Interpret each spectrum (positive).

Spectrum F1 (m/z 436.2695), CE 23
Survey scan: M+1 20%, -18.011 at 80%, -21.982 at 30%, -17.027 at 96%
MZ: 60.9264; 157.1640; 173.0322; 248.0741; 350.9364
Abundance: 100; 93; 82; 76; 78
Best ion formula, uncertain: C24H38NO6+. Another ion of the same compound would help confirm this. Much of the strong signal is not assigned to this ion. Eluted at 176 s.

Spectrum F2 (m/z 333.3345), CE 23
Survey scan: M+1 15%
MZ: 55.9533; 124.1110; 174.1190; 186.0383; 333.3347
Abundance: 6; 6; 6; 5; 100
The ion is C23H42N+. What was isolated is the M+1 isotope of that ion. Eluted at 177 s.

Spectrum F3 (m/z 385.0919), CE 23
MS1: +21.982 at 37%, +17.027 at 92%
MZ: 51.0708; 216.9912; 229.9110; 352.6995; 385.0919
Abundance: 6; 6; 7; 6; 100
Best ion formula, uncertain: C20H17O8+. This scan alone may not settle the call. Eluted at 177 s.

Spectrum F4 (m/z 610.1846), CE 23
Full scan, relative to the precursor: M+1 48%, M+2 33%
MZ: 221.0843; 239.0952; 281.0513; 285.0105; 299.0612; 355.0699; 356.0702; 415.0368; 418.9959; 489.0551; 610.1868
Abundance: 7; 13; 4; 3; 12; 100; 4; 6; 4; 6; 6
Likely siloxane background ion. Confidence 0.95. Eluted at 178 s.

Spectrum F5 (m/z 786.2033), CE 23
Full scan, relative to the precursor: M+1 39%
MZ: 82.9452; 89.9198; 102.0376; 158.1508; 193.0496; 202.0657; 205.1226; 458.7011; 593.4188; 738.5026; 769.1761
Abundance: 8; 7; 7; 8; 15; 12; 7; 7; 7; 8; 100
Tentatively O=C1OCCOC(=O)c2ccc(cc2)C(=O)OCCOC(=O)c2ccc(cc2)C(=O)OCCOC(=O)c2ccc(cc2)C(=O)OCCOC(=O)c2ccc1cc2 (C40H32O16, [M+NH4]+). This scan alone may not settle the call. Confidence 0.67. Eluted at 178 s.
Possible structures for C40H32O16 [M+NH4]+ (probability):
- O=C1OCCOC(=O)c2ccc(cc2)C(=O)OCCOC(=O)c2ccc(cc2)C(=O)OCCOC(=O)c2ccc(cc2)C(=O)OCCOC(=O)c2ccc1cc2 (67%)
- not listed (33%)
Peak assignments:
- 193.0496 = C10H9O4+
- 202.0657 = C15H8N+
- 205.1226 = C13H17O2+
- 769.1761 = C40H33O16+ (loss of NH3)

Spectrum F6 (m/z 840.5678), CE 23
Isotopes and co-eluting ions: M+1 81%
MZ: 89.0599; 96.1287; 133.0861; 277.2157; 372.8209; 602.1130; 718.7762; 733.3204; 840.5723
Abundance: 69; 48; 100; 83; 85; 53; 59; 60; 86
Best ion formula, uncertain: C42H82NO15+. This scan alone may not settle the call. Eluted at 178 s.

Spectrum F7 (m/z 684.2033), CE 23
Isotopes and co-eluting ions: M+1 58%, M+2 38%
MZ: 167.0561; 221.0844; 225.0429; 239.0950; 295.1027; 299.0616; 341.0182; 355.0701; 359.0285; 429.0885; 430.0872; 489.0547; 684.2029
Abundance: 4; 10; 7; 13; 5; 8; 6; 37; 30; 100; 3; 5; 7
Likely siloxane background ion. Confidence 0.95. Eluted at 178 s.

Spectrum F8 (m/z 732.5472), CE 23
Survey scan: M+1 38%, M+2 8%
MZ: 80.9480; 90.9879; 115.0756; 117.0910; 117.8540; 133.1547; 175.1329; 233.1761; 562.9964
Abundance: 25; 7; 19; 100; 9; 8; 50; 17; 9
[M+NH4]+ of C36H74O13, probably PPG (12), CC(O)COC(C)COC(C)COC(C)COC(C)COC(C)COC(C)COC(C)COC(C)COC(C)COC(C)COC(C)CO. Likely class: Organooxygen compounds. Confidence 0.86. Eluted at 178 s.
Possible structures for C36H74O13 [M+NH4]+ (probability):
- PPG (12), CC(O)COC(C)COC(C)COC(C)COC(C)COC(C)COC(C)COC(C)COC(C)COC(C)COC(C)COC(C)CO (86%)
- not listed (14%)
Peak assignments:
- 115.0756 = C6H11O2+
- 117.0910 = C6H13O2+
- 175.1329 = C9H19O3+

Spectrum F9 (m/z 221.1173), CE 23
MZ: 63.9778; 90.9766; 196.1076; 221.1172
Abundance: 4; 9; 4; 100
Best ion formula, uncertain: C13H17O3+. This scan alone may not settle the call. The spectrum may be mixed. Eluted at 179 s.

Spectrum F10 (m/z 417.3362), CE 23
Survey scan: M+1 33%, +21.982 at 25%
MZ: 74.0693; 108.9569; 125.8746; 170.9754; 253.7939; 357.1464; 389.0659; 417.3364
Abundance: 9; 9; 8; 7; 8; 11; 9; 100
Best ion formula, uncertain: C27H45O3+. This scan alone may not settle the call. Eluted at 180 s.

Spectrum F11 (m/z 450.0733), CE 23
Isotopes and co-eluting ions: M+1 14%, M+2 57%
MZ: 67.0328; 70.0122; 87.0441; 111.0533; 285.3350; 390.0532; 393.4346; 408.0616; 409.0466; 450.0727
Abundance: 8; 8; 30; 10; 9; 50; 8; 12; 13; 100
The ion is C19H18Cl2N5O4+. Eluted at 180 s.

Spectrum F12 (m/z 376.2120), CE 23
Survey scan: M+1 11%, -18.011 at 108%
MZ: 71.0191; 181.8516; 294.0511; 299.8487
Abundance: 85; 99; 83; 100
Best ion formula, uncertain: C21H30NO5+. Another ion of the same compound would help confirm this. Much of the strong signal is not assigned to this ion. Eluted at 181 s.

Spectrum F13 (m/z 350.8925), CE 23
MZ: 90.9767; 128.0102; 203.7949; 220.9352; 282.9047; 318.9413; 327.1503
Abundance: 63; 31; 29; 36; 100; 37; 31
Likely inorganic or metal-containing ion. Confidence 0.65. Eluted at 181 s.

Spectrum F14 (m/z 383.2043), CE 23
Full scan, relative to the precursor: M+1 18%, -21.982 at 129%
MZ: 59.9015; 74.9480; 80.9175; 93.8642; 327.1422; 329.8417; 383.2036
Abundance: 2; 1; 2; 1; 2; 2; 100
The ion is C18H32NaO7+. This scan alone may not settle the call. Eluted at 182 s.

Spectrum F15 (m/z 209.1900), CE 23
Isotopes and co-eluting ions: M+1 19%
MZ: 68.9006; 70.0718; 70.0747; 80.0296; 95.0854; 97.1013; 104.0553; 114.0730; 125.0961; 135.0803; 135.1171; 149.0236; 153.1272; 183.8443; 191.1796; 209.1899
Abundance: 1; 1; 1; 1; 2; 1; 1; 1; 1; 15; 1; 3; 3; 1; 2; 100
C14H25O+; most likely C14H24O as [M+H]+. No structure assigned. Eluted at 182 s.

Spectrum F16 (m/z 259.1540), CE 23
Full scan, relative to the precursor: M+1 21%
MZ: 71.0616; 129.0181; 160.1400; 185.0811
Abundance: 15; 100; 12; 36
C13H23O5+; most likely C13H22O5 as [M+H]+. No structure assigned. This scan alone may not settle the call. Confidence 0.86. Eluted at 183 s.
Possible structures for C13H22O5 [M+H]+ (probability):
- dibutyl 3-oxopentanedioate, CCCCOC(=O)CC(=O)CC(=O)OCCCC (7%)
- dibutyl 2-acetylpropanedioate, CCCCOC(=O)C(C(C)=O)C(=O)OCCCC (4%)
- not listed (89%)
Peak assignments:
- 129.0181 = C5H5O4+
- 185.0811 = C9H13O4+ (loss of C4H10O)

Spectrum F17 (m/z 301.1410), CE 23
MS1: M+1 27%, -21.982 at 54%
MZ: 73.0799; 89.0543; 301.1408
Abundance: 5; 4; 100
Best ion formula, uncertain: C16H22NaO4+. This scan alone may not settle the call. Eluted at 183 s.

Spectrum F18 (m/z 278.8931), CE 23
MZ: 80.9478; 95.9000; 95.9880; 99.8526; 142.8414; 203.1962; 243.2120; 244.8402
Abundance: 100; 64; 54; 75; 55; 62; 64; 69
Likely inorganic or metal-containing ion. Confidence 0.65. The spectrum may be mixed. Eluted at 183 s.

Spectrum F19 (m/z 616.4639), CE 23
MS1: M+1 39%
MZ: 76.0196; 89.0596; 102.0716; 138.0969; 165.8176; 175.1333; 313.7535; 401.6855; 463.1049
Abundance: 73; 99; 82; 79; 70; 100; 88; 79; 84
The ion is C30H66NO11+. This scan alone may not settle the call. Eluted at 184 s.

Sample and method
Organism: Homo sapiens
MS platform: Thermo Orbitrap Exploris 240
Preparation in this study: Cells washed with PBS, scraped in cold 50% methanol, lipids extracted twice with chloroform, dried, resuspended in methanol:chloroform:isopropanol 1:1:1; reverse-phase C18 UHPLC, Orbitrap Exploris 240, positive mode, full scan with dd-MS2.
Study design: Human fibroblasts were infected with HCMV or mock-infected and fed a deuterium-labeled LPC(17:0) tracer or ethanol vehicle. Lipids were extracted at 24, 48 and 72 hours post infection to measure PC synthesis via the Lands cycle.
Treatment: mock infection
Material: cultured fibroblast cells
Time: 48 hours post infection
Strain: HFF-hTERT fibroblasts
Dataset: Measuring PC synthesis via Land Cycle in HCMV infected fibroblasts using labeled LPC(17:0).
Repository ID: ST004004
